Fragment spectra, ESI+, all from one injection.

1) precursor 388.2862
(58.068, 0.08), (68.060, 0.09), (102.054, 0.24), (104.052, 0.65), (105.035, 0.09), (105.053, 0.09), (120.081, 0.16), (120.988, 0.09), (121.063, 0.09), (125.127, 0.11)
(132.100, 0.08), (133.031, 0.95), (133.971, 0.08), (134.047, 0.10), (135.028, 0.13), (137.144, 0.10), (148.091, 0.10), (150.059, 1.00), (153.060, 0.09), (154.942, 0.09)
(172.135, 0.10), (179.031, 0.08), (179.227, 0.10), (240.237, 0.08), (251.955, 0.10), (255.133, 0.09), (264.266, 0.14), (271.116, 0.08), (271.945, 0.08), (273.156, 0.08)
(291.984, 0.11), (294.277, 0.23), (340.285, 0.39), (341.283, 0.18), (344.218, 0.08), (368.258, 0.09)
[M+H]+ of C21H41NO3S; probably Met-C16:0, CCCCCCCCCCCCCCCC(=O)NC(CCSC)C(=O)O or a near isomer. Class: Carboxylic acids and derivatives. It comes off at 482 s.
Ranked candidates for C21H41NO3S [M+H]+: Met-C16:0, CCCCCCCCCCCCCCCC(=O)NC(CCSC)C(=O)O, p=0.43 | 2-(octadecanoylamino)-3-sulfanylpropanoic acid, CCCCCCCCCCCCCCCCCC(=O)NC(CS)C(=O)O, p=0.04 | other, p=0.53

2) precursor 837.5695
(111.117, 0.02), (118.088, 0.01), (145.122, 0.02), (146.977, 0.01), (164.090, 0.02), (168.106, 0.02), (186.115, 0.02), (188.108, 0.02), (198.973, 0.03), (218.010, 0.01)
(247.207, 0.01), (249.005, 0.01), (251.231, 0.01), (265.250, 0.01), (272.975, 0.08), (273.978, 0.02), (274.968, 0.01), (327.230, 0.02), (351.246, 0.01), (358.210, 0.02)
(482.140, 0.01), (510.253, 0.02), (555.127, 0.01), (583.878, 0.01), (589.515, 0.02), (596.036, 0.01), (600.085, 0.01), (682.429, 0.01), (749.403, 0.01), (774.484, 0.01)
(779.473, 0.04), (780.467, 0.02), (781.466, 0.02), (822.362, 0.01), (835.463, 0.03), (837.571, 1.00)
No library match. No formula scored well. By mass alone: 145.122 C8H17O2+, 111.117 C8H15+. It comes off at 508 s.

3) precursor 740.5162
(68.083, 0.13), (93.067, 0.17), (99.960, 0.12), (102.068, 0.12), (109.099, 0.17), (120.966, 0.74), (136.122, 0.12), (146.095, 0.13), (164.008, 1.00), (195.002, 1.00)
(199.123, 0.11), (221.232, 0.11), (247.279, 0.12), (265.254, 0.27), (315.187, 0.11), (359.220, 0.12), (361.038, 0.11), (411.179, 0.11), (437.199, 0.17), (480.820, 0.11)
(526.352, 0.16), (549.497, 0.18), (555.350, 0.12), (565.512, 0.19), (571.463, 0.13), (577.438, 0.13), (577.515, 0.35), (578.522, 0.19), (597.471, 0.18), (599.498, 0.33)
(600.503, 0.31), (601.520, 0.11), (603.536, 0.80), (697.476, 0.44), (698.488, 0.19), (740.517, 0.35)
Tentatively the lipid PE 34:1 (C39H76NO8P, [M+Na]+). A better scan would help confirm this. It comes off at 530 s.

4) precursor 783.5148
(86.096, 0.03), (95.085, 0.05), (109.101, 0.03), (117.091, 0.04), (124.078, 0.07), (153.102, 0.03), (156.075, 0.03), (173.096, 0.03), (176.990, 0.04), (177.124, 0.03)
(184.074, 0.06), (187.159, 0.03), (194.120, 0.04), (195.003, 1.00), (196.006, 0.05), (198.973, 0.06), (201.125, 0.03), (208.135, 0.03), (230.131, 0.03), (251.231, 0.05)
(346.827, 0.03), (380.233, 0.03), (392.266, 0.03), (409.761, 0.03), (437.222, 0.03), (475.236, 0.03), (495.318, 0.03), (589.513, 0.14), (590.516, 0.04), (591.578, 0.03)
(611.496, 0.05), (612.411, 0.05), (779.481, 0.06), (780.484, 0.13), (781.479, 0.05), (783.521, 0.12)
Tentative composition C41H77NaO10P+. It comes off at 528 s.

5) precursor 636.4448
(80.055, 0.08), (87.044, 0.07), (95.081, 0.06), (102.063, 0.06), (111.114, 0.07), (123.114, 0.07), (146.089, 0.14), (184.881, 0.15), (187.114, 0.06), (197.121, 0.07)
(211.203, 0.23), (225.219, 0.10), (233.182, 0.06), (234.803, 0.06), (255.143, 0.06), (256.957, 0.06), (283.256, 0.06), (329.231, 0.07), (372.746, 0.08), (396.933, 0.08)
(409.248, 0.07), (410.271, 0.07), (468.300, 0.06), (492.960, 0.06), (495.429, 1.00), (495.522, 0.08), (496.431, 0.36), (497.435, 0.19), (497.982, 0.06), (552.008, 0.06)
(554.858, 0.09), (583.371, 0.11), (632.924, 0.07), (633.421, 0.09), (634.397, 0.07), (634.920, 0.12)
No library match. No formula scored well. By mass alone: 87.044 C4H7O2+. It comes off at 555 s.

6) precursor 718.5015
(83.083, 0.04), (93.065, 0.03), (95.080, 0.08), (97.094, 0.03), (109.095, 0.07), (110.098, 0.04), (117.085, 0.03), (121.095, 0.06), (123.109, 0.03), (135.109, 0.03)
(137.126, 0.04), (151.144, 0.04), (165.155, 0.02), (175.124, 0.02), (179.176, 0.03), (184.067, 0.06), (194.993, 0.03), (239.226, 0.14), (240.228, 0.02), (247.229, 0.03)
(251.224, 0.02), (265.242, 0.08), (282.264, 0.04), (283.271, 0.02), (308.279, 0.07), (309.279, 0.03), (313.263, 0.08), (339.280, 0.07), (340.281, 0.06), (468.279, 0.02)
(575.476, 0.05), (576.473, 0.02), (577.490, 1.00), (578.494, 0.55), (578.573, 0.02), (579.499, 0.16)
Tentative composition C38H73NO9P+. It comes off at 546 s.

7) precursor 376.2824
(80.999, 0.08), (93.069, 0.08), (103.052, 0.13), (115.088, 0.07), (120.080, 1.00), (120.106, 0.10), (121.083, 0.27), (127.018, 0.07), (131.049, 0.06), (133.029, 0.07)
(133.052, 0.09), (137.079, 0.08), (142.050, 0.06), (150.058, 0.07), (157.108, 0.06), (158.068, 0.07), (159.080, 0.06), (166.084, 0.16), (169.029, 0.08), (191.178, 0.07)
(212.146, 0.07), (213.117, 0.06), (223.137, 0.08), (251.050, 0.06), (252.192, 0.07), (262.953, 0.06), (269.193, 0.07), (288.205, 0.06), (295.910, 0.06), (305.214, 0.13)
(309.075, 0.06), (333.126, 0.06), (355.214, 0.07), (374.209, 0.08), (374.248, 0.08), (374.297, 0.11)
[M+H]+ of C23H37NO3; a weak lead is N-Tetradecanoylphenylalanine, CCCCCCCCCCCCCC(=O)NC(Cc1ccccc1)C(=O)O or something close to it. It comes off at 464 s.
Ranked candidates for C23H37NO3 [M+H]+: N-Tetradecanoylphenylalanine, CCCCCCCCCCCCCC(=O)NC(Cc1ccccc1)C(=O)O, p=0.22 | other, p=0.78

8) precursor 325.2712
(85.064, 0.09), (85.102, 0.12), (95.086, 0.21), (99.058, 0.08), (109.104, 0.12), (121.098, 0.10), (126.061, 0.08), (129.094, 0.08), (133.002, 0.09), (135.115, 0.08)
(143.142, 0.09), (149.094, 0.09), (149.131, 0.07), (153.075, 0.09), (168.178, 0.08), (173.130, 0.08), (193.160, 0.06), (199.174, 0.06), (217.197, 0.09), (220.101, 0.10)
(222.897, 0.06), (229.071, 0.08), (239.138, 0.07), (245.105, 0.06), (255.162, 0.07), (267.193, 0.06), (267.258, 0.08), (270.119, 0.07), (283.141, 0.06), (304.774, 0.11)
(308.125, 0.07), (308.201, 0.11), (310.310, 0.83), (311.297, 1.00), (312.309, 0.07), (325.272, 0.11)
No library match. No formula scored well. By mass alone: 95.086 C7H11+, 85.102 C6H13+. It comes off at 490 s.

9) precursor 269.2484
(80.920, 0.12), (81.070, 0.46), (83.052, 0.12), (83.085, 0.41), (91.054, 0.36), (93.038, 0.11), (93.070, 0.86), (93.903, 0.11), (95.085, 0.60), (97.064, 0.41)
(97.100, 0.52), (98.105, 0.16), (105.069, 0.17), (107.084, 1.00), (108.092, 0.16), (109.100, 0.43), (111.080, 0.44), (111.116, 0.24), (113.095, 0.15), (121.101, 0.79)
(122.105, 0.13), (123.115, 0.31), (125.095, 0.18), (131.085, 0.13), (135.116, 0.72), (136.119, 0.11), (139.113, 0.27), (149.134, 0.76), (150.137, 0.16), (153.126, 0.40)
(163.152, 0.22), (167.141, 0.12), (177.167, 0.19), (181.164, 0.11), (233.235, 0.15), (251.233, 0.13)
Ion formula C17H33O2+; adduct and structure open. Class: Fatty Acyls. It comes off at 496 s.

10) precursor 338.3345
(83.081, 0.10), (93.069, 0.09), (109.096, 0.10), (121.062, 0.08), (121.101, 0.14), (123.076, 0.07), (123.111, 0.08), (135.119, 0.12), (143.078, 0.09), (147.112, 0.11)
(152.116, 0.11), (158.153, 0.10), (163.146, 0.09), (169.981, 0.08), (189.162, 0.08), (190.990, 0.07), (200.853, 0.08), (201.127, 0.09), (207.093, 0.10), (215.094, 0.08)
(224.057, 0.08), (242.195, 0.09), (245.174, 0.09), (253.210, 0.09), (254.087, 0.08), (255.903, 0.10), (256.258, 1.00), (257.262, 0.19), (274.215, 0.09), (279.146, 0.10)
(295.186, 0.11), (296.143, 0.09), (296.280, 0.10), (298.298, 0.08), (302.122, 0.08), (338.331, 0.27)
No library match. No formula scored well. By mass alone: 121.101 C9H13+, 93.069 C7H9+. It comes off at 543 s.

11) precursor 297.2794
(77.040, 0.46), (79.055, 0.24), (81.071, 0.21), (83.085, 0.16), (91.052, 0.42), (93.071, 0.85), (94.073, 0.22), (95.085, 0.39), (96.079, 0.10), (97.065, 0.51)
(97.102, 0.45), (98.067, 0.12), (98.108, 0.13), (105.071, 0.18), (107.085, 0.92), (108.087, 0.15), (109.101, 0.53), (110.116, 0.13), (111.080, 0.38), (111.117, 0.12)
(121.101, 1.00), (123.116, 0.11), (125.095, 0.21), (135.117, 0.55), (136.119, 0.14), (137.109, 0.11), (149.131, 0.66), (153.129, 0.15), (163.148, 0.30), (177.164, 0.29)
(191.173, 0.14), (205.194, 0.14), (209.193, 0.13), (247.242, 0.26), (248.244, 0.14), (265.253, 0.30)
Likely formula C19H36O2 ([M+H]+, ion C19H37O2+). It comes off at 487 s.

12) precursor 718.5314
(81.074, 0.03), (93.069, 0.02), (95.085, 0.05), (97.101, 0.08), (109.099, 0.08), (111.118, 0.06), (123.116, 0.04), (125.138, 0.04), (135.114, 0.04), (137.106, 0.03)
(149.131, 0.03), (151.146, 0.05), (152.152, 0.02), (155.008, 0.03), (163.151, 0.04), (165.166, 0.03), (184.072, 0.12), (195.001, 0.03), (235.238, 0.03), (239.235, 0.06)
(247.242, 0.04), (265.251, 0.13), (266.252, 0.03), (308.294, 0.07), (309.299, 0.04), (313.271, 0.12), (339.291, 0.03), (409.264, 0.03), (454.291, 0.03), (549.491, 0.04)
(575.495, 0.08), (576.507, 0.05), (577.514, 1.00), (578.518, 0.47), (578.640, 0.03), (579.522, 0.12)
Tentative composition C35H76NO13+. The call may need more than this one scan. It comes off at 512 s.

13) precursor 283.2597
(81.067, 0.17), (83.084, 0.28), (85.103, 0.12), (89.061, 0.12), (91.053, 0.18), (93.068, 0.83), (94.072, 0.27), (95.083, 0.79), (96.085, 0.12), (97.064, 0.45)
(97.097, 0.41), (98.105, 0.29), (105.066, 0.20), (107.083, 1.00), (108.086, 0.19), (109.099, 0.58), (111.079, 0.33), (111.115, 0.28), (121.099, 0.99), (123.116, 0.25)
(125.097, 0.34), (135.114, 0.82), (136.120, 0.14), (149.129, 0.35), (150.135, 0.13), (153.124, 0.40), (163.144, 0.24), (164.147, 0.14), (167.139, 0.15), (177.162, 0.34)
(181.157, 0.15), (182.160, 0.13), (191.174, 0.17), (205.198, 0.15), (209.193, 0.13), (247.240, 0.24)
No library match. No formula scored well. It comes off at 510 s.

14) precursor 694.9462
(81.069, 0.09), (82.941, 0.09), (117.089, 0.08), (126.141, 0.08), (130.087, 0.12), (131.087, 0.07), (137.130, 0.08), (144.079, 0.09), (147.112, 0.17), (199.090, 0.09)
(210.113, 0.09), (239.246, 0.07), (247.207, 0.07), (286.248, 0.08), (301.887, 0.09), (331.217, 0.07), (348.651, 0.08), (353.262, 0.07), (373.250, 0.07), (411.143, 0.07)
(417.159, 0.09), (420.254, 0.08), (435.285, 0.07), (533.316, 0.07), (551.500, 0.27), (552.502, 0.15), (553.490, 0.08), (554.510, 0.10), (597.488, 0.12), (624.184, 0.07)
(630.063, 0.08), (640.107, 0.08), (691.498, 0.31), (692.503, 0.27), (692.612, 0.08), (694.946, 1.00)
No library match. No formula scored well. By mass alone: 147.112 C6H15N2O2+, 81.069 C6H9+. It comes off at 500 s.

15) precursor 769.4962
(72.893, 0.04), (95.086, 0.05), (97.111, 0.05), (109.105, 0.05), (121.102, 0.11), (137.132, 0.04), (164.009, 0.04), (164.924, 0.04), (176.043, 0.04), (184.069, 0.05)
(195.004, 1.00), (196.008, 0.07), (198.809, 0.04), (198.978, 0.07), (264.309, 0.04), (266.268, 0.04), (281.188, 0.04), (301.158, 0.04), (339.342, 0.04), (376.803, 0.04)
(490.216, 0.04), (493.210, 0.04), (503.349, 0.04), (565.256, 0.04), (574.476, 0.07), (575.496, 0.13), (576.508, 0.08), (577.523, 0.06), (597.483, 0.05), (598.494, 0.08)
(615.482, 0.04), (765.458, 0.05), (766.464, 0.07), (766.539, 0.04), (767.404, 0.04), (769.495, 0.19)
Tentative composition C40H75NaO10P+. It comes off at 481 s.

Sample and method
Organisms in the study include: Staphylococcus aureus, Staphylococcus haemolyticus, Acinetobacter pittii, Pantoea conspicua
MS platform: maXis
Method: C18 reversed phase, positive mode, maXis Impact
Extract: 50% methanol
Material: bacterial isolate extract
Project: Metabolome vs Metagenome Project
